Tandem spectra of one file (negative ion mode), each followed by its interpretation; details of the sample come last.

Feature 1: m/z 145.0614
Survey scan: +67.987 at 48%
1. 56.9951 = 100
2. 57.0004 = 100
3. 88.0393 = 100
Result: C5H9N2O3-; most likely C5H10N2O3 as [M-H]-. No structure assigned. Much of the strong signal is not assigned to this ion. It comes off at 406 s.

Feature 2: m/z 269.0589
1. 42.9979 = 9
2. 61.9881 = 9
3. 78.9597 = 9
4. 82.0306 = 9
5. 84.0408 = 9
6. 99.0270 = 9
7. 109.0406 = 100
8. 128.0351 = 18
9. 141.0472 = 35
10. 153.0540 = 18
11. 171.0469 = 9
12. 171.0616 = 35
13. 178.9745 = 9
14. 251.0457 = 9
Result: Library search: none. Formula: undetermined. Low-mass fragments fit 128.0351 C5H6NO3-, 82.0306 C4H4NO-. It comes off at 406 s.

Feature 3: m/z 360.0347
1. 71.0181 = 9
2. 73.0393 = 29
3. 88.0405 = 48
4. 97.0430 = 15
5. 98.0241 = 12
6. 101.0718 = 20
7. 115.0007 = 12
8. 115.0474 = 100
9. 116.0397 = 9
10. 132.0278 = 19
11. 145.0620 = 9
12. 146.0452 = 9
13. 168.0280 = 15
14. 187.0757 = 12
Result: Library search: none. Formula: undetermined. Low-mass fragments fit 101.0718 C4H9N2O-, 88.0405 C3H6NO2-, 73.0393 C2H5N2O-. The spectrum may be mixed. It comes off at 404 s.

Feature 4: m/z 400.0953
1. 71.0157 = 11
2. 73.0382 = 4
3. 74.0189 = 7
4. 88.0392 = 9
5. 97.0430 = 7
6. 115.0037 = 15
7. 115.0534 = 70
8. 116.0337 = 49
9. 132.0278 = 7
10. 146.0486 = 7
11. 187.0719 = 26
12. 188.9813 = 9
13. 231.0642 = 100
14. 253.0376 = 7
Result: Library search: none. Formula: undetermined. Low-mass fragments fit 115.0037 C4H3O4-, 88.0392 C3H6NO2-. It comes off at 403 s.

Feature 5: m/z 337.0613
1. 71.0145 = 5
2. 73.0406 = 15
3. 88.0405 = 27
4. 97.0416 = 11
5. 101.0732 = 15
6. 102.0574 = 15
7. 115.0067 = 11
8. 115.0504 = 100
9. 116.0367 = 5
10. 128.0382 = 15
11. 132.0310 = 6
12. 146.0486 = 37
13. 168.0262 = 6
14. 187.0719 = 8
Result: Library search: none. Formula: undetermined. Low-mass fragments fit 115.0504 C4H7N2O2-, 102.0574 C4H8NO2-, 101.0732 C4H9N2O-, 97.0416 C4H5N2O-, 88.0405 C3H6NO2-, 73.0406 C2H5N2O-. It comes off at 404 s.

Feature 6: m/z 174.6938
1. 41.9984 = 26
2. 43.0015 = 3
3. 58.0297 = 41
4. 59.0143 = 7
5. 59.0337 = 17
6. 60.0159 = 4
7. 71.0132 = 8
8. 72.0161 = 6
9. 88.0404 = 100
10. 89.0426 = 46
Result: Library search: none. Formula: undetermined. It comes off at 402 s.

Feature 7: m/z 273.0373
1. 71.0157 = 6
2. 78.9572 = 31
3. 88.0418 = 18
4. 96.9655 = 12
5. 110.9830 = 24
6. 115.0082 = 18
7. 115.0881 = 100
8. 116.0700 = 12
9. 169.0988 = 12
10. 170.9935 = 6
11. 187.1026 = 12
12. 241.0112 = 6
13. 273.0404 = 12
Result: C7H14O9P-; most likely C7H15O9P as [M-H]-. No structure assigned. Much of the strong signal is not assigned to this ion. It comes off at 412 s.

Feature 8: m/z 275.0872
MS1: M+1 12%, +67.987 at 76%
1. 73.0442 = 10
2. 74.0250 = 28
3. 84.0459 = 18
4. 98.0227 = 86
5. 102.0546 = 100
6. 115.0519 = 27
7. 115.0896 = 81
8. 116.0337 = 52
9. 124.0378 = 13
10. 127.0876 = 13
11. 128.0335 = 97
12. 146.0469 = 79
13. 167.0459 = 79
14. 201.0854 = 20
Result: Ion formula C10H15N2O7-; adduct and structure open. It comes off at 403 s.

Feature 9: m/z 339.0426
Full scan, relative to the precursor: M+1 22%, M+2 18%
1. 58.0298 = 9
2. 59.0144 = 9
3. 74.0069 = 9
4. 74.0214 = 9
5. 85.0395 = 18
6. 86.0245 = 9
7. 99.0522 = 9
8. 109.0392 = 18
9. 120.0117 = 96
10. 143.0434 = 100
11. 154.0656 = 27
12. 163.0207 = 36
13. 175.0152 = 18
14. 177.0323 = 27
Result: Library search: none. Formula: undetermined. Low-mass fragments fit 86.0245 C3H4NO2-, 85.0395 C3H5N2O-, 59.0144 C2H3O2-, 58.0298 C2H4NO-. It comes off at 414 s.

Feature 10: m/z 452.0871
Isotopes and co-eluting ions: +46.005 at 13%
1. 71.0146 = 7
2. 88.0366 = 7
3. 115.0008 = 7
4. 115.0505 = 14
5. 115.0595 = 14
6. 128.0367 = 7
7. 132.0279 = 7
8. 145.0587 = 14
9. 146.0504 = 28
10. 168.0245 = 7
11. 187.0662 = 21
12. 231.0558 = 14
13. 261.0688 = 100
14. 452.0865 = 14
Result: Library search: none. Formula: undetermined. Low-mass fragments fit 115.0505 C4H7N2O2-, 71.0146 C3H3O2-. It comes off at 405 s.

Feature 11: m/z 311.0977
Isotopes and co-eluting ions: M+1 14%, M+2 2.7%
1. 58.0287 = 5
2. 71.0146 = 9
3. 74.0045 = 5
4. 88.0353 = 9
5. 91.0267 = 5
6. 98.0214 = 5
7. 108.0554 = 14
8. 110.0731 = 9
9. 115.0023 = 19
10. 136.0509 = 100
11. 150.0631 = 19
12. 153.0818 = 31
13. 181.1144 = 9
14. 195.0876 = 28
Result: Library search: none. Formula: undetermined. Low-mass fragments fit 115.0023 C4H3O4-, 71.0146 C3H3O2-. It comes off at 405 s.

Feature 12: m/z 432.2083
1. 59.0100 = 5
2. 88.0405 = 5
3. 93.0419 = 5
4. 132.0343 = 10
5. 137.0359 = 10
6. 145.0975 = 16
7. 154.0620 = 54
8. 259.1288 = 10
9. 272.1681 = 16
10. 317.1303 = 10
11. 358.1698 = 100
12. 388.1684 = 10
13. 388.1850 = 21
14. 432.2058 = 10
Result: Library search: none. Formula: undetermined. Low-mass fragments fit 145.0975 C6H13N2O2-, 88.0405 C3H6NO2-. It comes off at 408 s.

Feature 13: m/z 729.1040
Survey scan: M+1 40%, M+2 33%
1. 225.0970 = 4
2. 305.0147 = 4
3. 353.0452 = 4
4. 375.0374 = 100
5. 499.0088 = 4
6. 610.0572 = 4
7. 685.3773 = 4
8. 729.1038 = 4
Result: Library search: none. Candidate ion formulas, none certain: C30H30ClO19-, score 0.08. It comes off at 416 s.

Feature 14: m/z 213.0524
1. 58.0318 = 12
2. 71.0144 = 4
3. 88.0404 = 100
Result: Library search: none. Candidate ion formulas, none certain: C8H9N2O5-, score 0.46. Low-mass fragments fit 88.0404 C3H6NO2-. It comes off at 401 s.

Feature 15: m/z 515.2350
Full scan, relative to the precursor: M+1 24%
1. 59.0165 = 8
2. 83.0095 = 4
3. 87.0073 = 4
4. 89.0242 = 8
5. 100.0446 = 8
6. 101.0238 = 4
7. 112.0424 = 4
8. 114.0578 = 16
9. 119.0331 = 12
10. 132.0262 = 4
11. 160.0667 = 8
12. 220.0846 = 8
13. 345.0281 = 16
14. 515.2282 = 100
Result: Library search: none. Formula: undetermined. Low-mass fragments fit 89.0242 C3H5O3-, 87.0073 C3H3O3-. Commonly read as 89.0242 (lactate), though other structures fit. It comes off at 412 s.

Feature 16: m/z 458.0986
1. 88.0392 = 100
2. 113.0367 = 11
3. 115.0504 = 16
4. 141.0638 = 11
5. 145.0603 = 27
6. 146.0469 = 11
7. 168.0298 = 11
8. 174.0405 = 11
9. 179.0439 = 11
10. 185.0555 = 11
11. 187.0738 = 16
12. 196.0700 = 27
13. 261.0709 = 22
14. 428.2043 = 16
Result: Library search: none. Candidate ion formulas, none certain: C16H20N5O9S-, score 0.08. Low-mass fragments fit 115.0504 C4H7N2O2-, 88.0392 C3H6NO2-. The spectrum may be mixed. It comes off at 404 s.

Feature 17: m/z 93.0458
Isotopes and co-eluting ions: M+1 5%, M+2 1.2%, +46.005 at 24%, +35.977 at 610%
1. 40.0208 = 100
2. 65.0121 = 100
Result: Tentative composition C5H5N2-. May be an in-source fragment. Much of the strong signal is not assigned to this ion. It comes off at 409 s.

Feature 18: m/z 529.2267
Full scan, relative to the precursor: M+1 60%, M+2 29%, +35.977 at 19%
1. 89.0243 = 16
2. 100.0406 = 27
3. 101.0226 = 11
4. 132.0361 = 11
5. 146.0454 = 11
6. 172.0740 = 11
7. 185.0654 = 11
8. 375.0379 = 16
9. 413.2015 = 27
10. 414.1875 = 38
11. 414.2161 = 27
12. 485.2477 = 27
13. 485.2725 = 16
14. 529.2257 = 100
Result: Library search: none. Formula: undetermined. Low-mass fragments fit 100.0406 C4H6NO2-, 89.0243 C3H5O3-. Commonly read as 89.0243 (lactate), though other structures fit. It comes off at 417 s.

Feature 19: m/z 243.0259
1. 78.9596 = 100 O3P-
2. 96.9682 = 8 H2O4P-
3. 96.9737 = 3
4. 150.9799 = 8 C3H4O5P- (C3H8O3 lost)
5. 152.9998 = 3
6. 171.0043 = 54
Result: C6H12O8P-; most likely C6H13O8P as [M-H]-. No structure assigned. A better scan would help confirm this. It comes off at 401 s.
Chance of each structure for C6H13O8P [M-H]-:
- 0.23 Rhamnulose 1-phosphate, CC(O)C(O)C(O)C(=O)COP(=O)(O)O
- 0.03 O=CCC(O)C(O)C(O)COP(=O)(O)O
- 0.74 something else

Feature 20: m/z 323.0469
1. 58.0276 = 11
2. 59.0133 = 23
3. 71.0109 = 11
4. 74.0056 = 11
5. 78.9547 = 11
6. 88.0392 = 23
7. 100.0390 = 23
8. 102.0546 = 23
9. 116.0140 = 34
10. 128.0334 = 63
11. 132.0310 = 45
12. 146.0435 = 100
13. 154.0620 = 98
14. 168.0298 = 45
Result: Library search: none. Formula: undetermined. Low-mass fragments fit 102.0546 C4H8NO2-, 88.0392 C3H6NO2-, 59.0133 C2H3O2-. It comes off at 406 s.

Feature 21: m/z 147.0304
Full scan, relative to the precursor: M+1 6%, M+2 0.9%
1. 41.0064 = 2
2. 41.0442 = 4
3. 44.9969 = 4 CHO2-
4. 55.0182 = 2
5. 57.0354 = 100 C3H5O- (C2H2O4 lost)
6. 61.9859 = 3
7. 83.0186 = 2
8. 85.0278 = 39
9. 101.0239 = 23 C4H5O3- (CH2O2 lost)
10. 102.0589 = 2
11. 103.0379 = 7
12. 103.0579 = 2
13. 129.0212 = 5
Result: Ion formula C5H7O5-; adduct and structure open. A better scan would help confirm this. It comes off at 406 s.

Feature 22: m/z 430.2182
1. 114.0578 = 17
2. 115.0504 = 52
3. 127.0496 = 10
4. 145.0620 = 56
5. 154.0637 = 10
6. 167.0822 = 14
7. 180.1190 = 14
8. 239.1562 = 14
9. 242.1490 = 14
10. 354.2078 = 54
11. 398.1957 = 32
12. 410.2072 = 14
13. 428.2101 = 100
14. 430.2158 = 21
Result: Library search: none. Formula: undetermined. Low-mass fragments fit 115.0504 C4H7N2O2-. It comes off at 411 s.

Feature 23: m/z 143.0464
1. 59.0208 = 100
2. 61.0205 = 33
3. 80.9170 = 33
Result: Tentative composition C5H7N2O3-. Much of the strong signal is not assigned to this ion. It comes off at 415 s.

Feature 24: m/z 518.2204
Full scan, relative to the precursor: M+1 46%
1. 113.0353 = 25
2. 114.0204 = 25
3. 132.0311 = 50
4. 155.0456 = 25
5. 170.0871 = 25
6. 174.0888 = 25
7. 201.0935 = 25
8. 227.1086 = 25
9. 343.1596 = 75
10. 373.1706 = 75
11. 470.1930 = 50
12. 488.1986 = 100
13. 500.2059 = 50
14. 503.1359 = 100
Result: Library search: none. Formula: undetermined. Low-mass fragments fit 114.0204 C4H4NO3-. It comes off at 406 s.

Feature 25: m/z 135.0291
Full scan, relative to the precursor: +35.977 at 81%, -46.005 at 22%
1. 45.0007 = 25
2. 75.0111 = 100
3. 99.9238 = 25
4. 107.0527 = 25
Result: Tentative composition C4H7O5-. Much of the strong signal is not assigned to this ion. It comes off at 408 s.

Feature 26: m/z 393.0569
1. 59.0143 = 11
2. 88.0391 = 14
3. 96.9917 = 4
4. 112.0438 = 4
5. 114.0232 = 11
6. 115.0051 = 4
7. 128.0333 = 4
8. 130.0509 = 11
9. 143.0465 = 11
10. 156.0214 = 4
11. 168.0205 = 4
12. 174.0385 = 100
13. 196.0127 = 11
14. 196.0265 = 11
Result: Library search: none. Formula: undetermined. Low-mass fragments fit 130.0509 C5H8NO3-, 88.0391 C3H6NO2-, 59.0143 C2H3O2-. It comes off at 401 s.

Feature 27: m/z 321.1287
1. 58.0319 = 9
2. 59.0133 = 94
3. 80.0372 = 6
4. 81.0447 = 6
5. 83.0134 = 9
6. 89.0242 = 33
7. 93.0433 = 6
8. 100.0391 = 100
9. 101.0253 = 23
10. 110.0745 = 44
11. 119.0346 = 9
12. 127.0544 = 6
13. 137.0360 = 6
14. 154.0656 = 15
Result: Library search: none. Candidate ion formulas, none certain: C12H21N2O8-, score 0.18. Low-mass fragments fit 89.0242 C3H5O3-, 59.0133 C2H3O2-. Commonly read as 89.0242 (lactate), though other structures fit. It comes off at 418 s.

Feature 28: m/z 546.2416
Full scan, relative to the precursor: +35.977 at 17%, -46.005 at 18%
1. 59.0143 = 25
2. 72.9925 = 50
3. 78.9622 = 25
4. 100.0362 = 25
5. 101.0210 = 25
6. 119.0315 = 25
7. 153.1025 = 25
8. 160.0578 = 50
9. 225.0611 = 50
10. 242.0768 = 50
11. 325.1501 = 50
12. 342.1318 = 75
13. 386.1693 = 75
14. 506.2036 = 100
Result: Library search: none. Formula: undetermined. Low-mass fragments fit 72.9925 C2HO3-, 59.0143 C2H3O2-. It comes off at 413 s.

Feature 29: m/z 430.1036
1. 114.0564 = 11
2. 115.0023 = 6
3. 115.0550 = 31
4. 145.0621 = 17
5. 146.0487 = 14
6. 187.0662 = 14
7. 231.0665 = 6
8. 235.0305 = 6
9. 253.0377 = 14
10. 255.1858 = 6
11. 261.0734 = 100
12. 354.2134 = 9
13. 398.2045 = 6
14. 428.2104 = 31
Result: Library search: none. Formula: undetermined. Low-mass fragments fit 115.0023 C4H3O4-, 114.0564 C5H8NO2-. It comes off at 405 s.

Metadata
Organism or sample type: Homo sapiens
Mass spectrometer: ABI Sciex 6600 TripleTOF
Genotype: wild type
Material: Cultured cells
Strain: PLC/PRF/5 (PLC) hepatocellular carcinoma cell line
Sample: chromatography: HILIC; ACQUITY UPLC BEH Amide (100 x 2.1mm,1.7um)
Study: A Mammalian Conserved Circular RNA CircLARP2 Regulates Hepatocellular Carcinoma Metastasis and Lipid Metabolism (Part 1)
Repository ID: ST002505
